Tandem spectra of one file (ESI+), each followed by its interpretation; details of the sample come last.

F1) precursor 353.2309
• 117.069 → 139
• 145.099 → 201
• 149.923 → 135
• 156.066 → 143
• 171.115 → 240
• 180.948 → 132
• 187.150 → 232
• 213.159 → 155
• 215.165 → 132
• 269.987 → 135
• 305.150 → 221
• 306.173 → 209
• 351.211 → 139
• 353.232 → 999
Ion formula probably C18H34NaO5+. This spectrum alone may not be enough to confirm it. tR 375 s.

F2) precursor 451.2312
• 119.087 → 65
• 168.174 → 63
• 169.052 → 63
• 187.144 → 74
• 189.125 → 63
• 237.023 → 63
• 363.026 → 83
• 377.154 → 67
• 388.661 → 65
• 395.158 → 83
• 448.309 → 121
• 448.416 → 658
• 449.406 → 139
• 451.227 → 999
By mass alone: 168.174 C11H22N+. tR 377 s.

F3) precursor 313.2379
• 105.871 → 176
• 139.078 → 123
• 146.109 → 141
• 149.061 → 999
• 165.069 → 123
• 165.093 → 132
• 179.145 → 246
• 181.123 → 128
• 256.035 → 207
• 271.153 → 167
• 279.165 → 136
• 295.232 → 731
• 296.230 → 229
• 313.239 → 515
Ion formula probably C18H33O4+. Some main peaks are unassigned, so the spectrum may be mixed. tR 382 s.

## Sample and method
Species: Mus musculus
Instrument: maXis
Treatment: poly I:C, no Streptococcus
Material: liver
Study: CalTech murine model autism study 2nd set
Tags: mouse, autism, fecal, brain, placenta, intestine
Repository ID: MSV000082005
